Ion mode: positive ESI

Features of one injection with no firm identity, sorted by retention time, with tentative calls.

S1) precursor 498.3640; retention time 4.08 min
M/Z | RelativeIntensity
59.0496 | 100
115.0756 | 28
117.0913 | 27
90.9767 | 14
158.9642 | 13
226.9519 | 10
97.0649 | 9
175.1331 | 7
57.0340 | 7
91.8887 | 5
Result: C24H52NO9+; most likely C24H48O9 as [M+NH4]+. No structure assigned. Likely class: Organooxygen compounds.
Assigned peaks: 175.1331 C9H19O3+ | 117.0913 C6H13O2+ | 115.0756 C6H11O2+ | 97.0649 C6H9O+ | 59.0496 C3H7O+ | 57.0340 C3H5O+

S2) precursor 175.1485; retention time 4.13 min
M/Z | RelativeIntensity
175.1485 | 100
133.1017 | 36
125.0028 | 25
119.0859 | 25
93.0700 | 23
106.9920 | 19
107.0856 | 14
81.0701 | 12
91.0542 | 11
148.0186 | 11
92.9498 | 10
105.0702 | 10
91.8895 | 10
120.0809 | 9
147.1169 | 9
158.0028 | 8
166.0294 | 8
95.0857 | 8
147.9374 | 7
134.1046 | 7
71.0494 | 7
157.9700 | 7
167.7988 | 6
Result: Losses from the precursor: C2H4 to 147.1169, C3H6 to 133.1017, C4H8 to 119.0859, C5H8 to 107.0856. Low-mass fragments fit 147.1169 C11H15+, 133.1017 C10H13+, 119.0859 C9H11+, 107.0856 C8H11+, 105.0702 C8H9+, 95.0857 C7H11+, 93.0700 C7H9+, 91.0542 C7H7+, 81.0701 C6H9+.

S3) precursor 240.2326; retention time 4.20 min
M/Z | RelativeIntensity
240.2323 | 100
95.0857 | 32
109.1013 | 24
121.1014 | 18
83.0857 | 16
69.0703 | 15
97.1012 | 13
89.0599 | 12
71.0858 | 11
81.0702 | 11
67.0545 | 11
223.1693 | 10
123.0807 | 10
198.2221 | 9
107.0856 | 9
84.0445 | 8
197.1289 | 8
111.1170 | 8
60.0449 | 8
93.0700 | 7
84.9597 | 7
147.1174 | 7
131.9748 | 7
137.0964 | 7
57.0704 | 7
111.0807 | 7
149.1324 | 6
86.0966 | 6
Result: Ion formula probably C15H30NO+.
Assigned peaks: 240.2323 C15H30NO+ precursor | 198.2221 C13H28N+ loss of C2H2O | 123.0807 C8H11O+ loss of C7H19N | 121.1014 C9H13+ loss of C6H17NO | 111.1170 C8H15+ loss of C7H15NO | 111.0807 C7H11O+ loss of C8H19N | 109.1013 C8H13+ loss of C7H17NO | 107.0856 C8H11+ loss of C7H19NO | 97.1012 C7H13+ loss of C8H17NO | 95.0857 C7H11+ loss of C8H19NO | 93.0700 C7H9+ loss of C8H21NO | 86.0966 C5H12N+ loss of C10H18O | 84.0445 C4H6NO+ loss of C11H24 | 83.0857 C6H11+ loss of C9H19NO | 81.0702 C6H9+ loss of C9H21NO | 71.0858 C5H11+ loss of C10H19NO | 69.0703 C5H9+ loss of C10H21NO | 67.0545 C5H7+ loss of C10H23NO | 60.0449 C2H6NO+ loss of C13H24 | 57.0704 C4H9+ loss of C11H21NO

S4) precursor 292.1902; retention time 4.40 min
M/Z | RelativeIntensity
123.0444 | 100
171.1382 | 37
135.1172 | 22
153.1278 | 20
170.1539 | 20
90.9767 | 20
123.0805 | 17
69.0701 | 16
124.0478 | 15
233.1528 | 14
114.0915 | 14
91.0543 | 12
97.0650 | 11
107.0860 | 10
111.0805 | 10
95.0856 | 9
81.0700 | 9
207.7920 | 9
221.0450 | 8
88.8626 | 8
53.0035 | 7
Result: Tentatively N-[(3,4-dihydroxyphenyl)methyl]-8-methylnon-6-enamide, CC(C)C=CCCCCC(=O)NCc1ccc(O)c(O)c1 (C17H25NO3, [M+H]+).
Assigned peaks: 171.1382 C10H19O2+ loss of C7H7NO | 170.1539 C10H20NO+ loss of C7H6O2 | 153.1278 C10H17O+ loss of C7H9NO2 | 135.1172 C10H15+ loss of C7H11NO3 | 123.0805 C8H11O+ loss of C9H15NO2 | 123.0444 C7H7O2+ loss of C10H19NO | 114.0915 C6H12NO+ loss of C11H14O2 | 111.0805 C7H11O+ loss of C10H15NO2 | 107.0860 C8H11+ loss of C9H15NO3 | 97.0650 C6H9O+ loss of C11H17NO2 | 95.0856 C7H11+ loss of C10H15NO3 | 91.0543 C7H7+ | 81.0700 C6H9+ | 69.0701 C5H9+
Chance of each structure for C17H25NO3 [M+H]+: N-[(3,4-dihydroxyphenyl)methyl]-8-methylnon-6-enamide, CC(C)C=CCCCCC(=O)NCc1ccc(O)c(O)c1: 0.56 | not listed: 0.44

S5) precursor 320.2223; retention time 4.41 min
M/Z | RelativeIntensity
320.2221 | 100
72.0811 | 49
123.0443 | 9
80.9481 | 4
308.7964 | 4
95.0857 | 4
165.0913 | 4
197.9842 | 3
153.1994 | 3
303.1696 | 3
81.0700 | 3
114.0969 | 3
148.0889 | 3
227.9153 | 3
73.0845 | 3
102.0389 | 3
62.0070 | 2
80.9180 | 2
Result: Ion formula probably C19H30NO3+.
Assigned peaks: 320.2221 C19H30NO3+ precursor | 165.0913 C10H13O2+ loss of C9H17NO | 123.0443 C7H7O2+ loss of C12H23NO | 95.0857 C7H11+ | 81.0700 C6H9+ | 72.0811 C4H10N+

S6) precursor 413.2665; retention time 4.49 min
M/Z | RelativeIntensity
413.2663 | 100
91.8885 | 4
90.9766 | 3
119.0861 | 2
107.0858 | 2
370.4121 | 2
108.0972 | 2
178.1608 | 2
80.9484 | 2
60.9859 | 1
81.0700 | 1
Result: Ion formula probably C24H38NaO4+. This scan alone may not settle the call.

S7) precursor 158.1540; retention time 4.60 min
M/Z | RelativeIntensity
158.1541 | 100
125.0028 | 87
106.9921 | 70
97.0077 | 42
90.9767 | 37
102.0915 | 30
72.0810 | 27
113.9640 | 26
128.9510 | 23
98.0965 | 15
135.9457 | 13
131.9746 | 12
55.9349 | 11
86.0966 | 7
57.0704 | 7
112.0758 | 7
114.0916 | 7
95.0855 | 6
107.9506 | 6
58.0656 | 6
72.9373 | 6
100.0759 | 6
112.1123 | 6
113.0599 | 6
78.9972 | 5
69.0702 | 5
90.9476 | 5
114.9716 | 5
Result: Ion formula probably C9H20NO+. Some main peaks are unassigned, so the spectrum may be mixed.

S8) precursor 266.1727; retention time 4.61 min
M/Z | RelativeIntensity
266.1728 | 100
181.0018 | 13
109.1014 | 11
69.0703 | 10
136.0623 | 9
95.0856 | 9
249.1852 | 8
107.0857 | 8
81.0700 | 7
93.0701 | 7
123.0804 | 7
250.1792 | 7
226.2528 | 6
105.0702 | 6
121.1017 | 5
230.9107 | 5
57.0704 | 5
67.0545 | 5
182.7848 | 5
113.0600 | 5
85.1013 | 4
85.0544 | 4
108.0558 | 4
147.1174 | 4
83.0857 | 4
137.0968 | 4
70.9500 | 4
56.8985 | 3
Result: C13H25NNaO3+; most likely C13H25NO3 as [M+Na]+. No structure assigned. Another ion of the same compound would help confirm this.
Assigned peaks: 266.1728 C13H25NNaO3+ precursor | 147.1174 C11H15+ loss of C2H10NNaO3 | 137.0968 C9H13O+ loss of C4H12NNaO2 | 123.0804 C8H11O+ loss of C5H14NNaO2 | 121.1017 C9H13+ loss of C4H12NNaO3 | 113.0600 C6H9O2+ loss of C7H16NNaO | 109.1014 C8H13+ loss of C5H12NNaO3 | 107.0857 C8H11+ loss of C5H14NNaO3 | 105.0702 C8H9+ loss of C5H16NNaO3 | 95.0856 C7H11+ loss of C6H14NNaO3 | 93.0701 C7H9+ loss of C6H16NNaO3 | 85.1013 C6H13+ loss of C7H12NNaO3 | 83.0857 C6H11+ loss of C7H14NNaO3 | 81.0700 C6H9+ loss of C7H16NNaO3 | 69.0703 C5H9+ loss of C8H16NNaO3 | 67.0545 C5H7+ loss of C8H18NNaO3 | 57.0704 C4H9+

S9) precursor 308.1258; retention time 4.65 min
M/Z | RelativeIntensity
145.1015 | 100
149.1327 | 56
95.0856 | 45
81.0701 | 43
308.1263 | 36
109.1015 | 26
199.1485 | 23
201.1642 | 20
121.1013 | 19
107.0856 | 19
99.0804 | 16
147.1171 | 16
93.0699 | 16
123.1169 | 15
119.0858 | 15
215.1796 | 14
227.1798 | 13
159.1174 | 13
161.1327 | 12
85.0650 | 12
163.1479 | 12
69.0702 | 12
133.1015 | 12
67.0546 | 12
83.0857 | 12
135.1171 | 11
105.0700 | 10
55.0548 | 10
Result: [M+Na]+ of C17H19NO3, probably Piperine, O=C(C=CC=Cc1ccc2c(c1)OCO2)N1CCCCC1. Likely class: Benzodioxoles. Another ion of the same compound would help confirm this.
Assigned peaks: 308.1263 C17H19NNaO3+ precursor | 199.1485 C15H19+ loss of C2NNaO3 | 161.1327 C12H17+ loss of C5H2NNaO3 | 159.1174 C12H15+ loss of C5H4NNaO3 | 149.1327 C11H17+ loss of C6H2NNaO3 | 147.1171 C11H15+ loss of C6H4NNaO3 | 145.1015 C11H13+ loss of C6H6NNaO3 | 135.1171 C10H15+ loss of C7H4NNaO3 | 133.1015 C10H13+ loss of C7H6NNaO3 | 123.1169 C9H15+ loss of C8H4NNaO3 | 121.1013 C9H13+ loss of C8H6NNaO3 | 119.0858 C9H11+ loss of C8H8NNaO3 | 109.1015 C8H13+ loss of C9H6NNaO3 | 107.0856 C8H11+ | 105.0700 C8H9+ | 99.0804 C6H11O+ | 95.0856 C7H11+ | 93.0699 C7H9+ | 85.0650 C5H9O+ | 83.0857 C6H11+ | 81.0701 C6H9+ | 69.0702 C5H9+ | 67.0546 C5H7+ | 55.0548 C4H7+

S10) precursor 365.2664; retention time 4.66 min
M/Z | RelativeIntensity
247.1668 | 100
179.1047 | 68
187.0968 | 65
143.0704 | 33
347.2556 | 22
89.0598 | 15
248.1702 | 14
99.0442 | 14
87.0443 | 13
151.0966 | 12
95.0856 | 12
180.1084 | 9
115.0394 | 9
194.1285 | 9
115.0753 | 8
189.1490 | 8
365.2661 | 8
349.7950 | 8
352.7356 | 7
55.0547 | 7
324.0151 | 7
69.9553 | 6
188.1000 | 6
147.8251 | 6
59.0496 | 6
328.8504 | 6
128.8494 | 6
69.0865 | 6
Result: Ion formula probably C20H38NaO4+. Another ion of the same compound would help confirm this.
Assigned peaks: 365.2661 C20H38NaO4+ precursor | 347.2556 C20H36NaO3+ loss of H2O | 247.1668 C14H24NaO2+ loss of C6H14O2 | 189.1490 C10H21O3+ loss of C10H17NaO | 187.0968 C9H15O4+ loss of C11H23Na | 179.1047 C9H16NaO2+ loss of C11H22O2 | 151.0966 C6H15O4+ | 143.0704 C7H11O3+ | 115.0753 C6H11O2+ | 115.0394 C5H7O3+ | 99.0442 C5H7O2+ | 95.0856 C7H11+ | 87.0443 C4H7O2+ | 59.0496 C3H7O+ | 55.0547 C4H7+

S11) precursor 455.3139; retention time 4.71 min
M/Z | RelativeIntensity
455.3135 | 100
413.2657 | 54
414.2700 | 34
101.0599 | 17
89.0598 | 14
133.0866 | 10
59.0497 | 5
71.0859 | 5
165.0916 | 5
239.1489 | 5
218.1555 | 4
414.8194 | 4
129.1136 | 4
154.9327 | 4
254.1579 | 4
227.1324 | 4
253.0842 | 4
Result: Ion formula probably C27H44NaO4+.
Assigned peaks: 455.3135 C27H44NaO4+ precursor | 413.2657 C24H38NaO4+ loss of C3H6 | 165.0916 C10H13O2+ | 101.0599 C5H9O2+ | 71.0859 C5H11+ | 59.0497 C3H7O+
Chance of each structure for C27H44O4 [M+Na]+: Cc1c(C)c2c(c(C)c1O)CCC(C)(CCCC(C)CCCC(C)CCCC(=O)O)O2: 0.32 | CC(C)OC(=O)CCC(C)C1CCC2C3CCC4CC(=O)CCC4(C)C3CC(O)C12C: 0.04 | not listed: 0.64

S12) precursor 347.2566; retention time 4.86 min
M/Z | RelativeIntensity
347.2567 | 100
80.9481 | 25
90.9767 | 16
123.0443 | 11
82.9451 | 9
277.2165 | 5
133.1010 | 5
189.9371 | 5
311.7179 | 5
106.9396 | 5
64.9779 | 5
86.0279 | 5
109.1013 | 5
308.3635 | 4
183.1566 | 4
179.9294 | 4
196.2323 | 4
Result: Ion formula probably C20H36NaO3+. Another ion of the same compound would help confirm this.

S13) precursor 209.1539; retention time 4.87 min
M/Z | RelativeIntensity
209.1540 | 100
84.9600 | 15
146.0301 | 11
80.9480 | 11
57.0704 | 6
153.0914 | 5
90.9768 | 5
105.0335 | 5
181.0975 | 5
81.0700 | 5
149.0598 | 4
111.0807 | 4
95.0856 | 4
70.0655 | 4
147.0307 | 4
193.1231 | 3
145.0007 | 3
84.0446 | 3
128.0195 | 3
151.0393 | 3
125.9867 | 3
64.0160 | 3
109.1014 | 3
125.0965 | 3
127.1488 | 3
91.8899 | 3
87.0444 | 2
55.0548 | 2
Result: Losses from the precursor: C4H8 to 153.0914. Low-mass fragments fit 153.0914 C9H13O2+, 127.1488 C9H19+, 125.0965 C8H13O+, 111.0807 C7H11O+, 109.1014 C8H13+, 95.0856 C7H11+, 87.0444 C4H7O2+, 81.0700 C6H9+, 57.0704 C4H9+, 55.0548 C4H7+.

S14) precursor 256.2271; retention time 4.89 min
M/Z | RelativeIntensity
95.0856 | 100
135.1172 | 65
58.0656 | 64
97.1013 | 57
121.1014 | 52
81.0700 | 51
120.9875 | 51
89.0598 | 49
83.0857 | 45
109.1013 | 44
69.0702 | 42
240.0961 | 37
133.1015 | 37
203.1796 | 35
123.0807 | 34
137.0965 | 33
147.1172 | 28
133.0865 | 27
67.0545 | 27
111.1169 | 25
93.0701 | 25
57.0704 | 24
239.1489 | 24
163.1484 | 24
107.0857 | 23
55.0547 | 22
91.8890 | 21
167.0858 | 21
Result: Ion formula probably C15H30NO2+.
Assigned peaks: 203.1796 C15H23+ loss of 2 H2O + NH3 | 163.1484 C12H19+ loss of C3H11NO2 | 137.0965 C9H13O+ loss of C6H17NO | 135.1172 C10H15+ loss of C5H15NO2 | 133.1015 C10H13+ loss of C5H17NO2 | 123.0807 C8H11O+ loss of C7H19NO | 121.1014 C9H13+ loss of C6H17NO2 | 111.1169 C8H15+ loss of C7H15NO2 | 109.1013 C8H13+ loss of C7H17NO2 | 107.0857 C8H11+ loss of C7H19NO2 | 97.1013 C7H13+ loss of C8H17NO2 | 95.0856 C7H11+ loss of C8H19NO2 | 93.0701 C7H9+ loss of C8H21NO2 | 83.0857 C6H11+ loss of C9H19NO2 | 81.0700 C6H9+ loss of C9H21NO2 | 69.0702 C5H9+ loss of C10H21NO2 | 67.0545 C5H7+ loss of C10H23NO2 | 57.0704 C4H9+ loss of C11H21NO2 | 55.0547 C4H7+

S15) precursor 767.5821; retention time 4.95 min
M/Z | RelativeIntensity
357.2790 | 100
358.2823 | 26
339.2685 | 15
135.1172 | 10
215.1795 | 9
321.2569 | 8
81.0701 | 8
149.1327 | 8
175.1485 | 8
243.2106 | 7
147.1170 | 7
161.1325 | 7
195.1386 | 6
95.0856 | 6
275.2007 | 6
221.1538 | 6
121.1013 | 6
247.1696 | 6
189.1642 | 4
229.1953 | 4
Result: Tentatively CC(CCC(=O)OC1CCC2(C)C(CCC3C2CC(O)C2(C)C(C(C)CCC(=O)O)CCC32)C1)C1CCC2C3CCC4CC(O)CCC4(C)C3CC(O)C12C or a related isomer (C48H78O7, [M+H]+). Likely class: Steroids and steroid derivatives.
Assigned peaks: 357.2790 C24H37O2+ | 339.2685 C24H35O+ | 275.2007 C18H27O2+ | 247.1696 C16H23O2+ | 243.2106 C18H27+ | 229.1953 C17H25+ | 221.1538 C14H21O2+ | 215.1795 C16H23+ | 195.1386 C12H19O2+ | 189.1642 C14H21+ | 175.1485 C13H19+ | 161.1325 C12H17+ | 149.1327 C11H17+ | 147.1170 C11H15+ | 135.1172 C10H15+ | 121.1013 C9H13+ | 95.0856 C7H11+ | 81.0701 C6H9+

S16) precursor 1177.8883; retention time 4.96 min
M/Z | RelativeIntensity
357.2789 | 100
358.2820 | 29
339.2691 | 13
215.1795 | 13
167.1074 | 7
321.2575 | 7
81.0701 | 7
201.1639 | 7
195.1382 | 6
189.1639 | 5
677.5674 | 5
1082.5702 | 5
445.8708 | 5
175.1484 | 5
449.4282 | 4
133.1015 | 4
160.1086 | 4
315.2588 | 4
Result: Low-mass fragments fit 167.1074 C10H15O2+, 81.0701 C6H9+.

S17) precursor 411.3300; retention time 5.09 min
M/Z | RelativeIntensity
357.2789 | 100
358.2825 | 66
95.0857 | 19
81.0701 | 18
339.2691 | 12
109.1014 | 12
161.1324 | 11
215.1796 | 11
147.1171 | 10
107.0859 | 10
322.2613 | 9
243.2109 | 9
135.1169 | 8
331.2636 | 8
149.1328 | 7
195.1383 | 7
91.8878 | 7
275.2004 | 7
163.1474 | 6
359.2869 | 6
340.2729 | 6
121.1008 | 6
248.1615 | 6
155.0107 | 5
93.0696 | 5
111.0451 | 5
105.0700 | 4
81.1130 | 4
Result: [M+NH4]+ of C24H40O4; probably Deoxycholic acid, CC(CCC(=O)O)C1CCC2C3CCC4CC(O)CCC4(C)C3CC(O)C12C or a near isomer. Likely class: Steroids and steroid derivatives. What was isolated is the M+1 isotope of that ion.

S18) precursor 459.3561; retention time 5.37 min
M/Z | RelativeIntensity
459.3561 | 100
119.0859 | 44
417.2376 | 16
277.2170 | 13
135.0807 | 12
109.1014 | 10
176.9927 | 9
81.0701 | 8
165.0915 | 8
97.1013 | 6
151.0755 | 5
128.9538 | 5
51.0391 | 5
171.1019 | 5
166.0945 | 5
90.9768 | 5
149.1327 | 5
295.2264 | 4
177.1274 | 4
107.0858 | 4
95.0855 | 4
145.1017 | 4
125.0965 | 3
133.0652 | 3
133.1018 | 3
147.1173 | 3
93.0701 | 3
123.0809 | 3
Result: Low-mass fragments fit 171.1019 C9H15O3+, 165.0915 C10H13O2+, 149.1327 C11H17+, 147.1173 C11H15+, 145.1017 C11H13+, 135.0807 C9H11O+, 133.1018 C10H13+, 125.0965 C8H13O+, 123.0809 C8H11O+, 119.0859 C9H11+, 109.1014 C8H13+, 107.0858 C8H11+, 97.1013 C7H13+, 95.0855 C7H11+, 93.0701 C7H9+, 81.0701 C6H9+.

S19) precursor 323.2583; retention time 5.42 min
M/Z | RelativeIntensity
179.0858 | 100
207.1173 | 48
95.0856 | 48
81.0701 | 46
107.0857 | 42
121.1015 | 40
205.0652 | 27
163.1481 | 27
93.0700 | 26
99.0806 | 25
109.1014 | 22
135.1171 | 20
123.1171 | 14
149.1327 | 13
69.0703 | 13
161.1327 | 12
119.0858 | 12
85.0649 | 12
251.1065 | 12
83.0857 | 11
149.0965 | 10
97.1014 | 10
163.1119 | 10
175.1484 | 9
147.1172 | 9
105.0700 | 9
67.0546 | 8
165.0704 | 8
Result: Ion formula C20H35O3+; adduct and structure open.
Assigned peaks: 175.1484 C13H19+ loss of C7H16O3 | 163.1481 C12H19+ loss of C8H16O3 | 163.1119 C11H15O+ loss of C9H20O2 | 161.1327 C12H17+ loss of C8H18O3 | 149.1327 C11H17+ loss of C9H18O3 | 149.0965 C10H13O+ loss of C10H22O2 | 147.1172 C11H15+ loss of C9H20O3 | 135.1171 C10H15+ loss of C10H20O3 | 123.1171 C9H15+ | 121.1015 C9H13+ | 119.0858 C9H11+ | 109.1014 C8H13+ | 107.0857 C8H11+ | 105.0700 C8H9+ | 99.0806 C6H11O+ | 97.1014 C7H13+ | 95.0856 C7H11+ | 93.0700 C7H9+ | 85.0649 C5H9O+ | 83.0857 C6H11+ | 81.0701 C6H9+ | 69.0703 C5H9+ | 67.0546 C5H7+
